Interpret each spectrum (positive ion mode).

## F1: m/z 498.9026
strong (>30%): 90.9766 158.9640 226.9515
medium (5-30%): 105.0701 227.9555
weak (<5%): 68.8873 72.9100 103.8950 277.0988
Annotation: Reads as salt cluster ion (C7H3O10F6Na6+). (p = 0.96). Elutes at 5.8 min.

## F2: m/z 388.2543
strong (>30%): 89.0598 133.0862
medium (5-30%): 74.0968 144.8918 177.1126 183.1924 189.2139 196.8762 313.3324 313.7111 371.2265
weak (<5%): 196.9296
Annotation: [M+NH4]+ of C16H34O9; probably Octaethylene glycol, OCCOCCOCCOCCOCCOCCOCCOCCO or a near isomer. Likely class: Organooxygen compounds. (p = 0.89). Elutes at 0.1 min.
Peak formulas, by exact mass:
m/z 89.0598 C4H9O2+
m/z 133.0862 C6H13O3+
m/z 177.1126 C8H17O4+
Structure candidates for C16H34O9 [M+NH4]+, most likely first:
Octaethylene glycol, OCCOCCOCCOCCOCCOCCOCCOCCO (44%)
not listed (56%)

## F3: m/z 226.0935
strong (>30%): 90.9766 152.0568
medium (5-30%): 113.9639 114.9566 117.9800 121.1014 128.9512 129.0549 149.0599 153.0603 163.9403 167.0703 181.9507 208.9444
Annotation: [M+H]+ of C8H11N5O3; a weak lead is Acyclovir, Nc1nc(O)c2ncn(COCCO)c2n1 or something close to it. Likely class: Imidazopyrimidines. (p = 0.63). Elutes at 0.4 min.
Peak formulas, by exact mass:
m/z 152.0568 C5H6N5O+ (loss of C3H6O2)
Structure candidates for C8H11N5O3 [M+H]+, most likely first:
Acyclovir, Nc1nc(O)c2ncn(COCCO)c2n1 (43%)
not listed (57%)

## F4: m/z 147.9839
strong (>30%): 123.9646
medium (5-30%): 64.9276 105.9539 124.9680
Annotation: Reads as inorganic or metal-containing ion. (p = 0.80). Elutes at 5.4 min.

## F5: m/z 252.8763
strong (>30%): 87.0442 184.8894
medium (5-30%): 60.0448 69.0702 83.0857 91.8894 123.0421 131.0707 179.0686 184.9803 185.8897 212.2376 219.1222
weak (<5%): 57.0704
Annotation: Not annotated. Elutes at 6.4 min.

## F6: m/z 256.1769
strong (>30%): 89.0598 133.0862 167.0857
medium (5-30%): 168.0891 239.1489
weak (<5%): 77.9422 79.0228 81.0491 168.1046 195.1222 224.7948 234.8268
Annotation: Tentative composition C10H26NO6+. Some main peaks are unassigned, so the spectrum may be mixed. Elutes at 2.2 min.

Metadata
Mass spectrometer: Q Exactive
Study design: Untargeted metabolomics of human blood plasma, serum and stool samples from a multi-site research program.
Run type: blank
Project: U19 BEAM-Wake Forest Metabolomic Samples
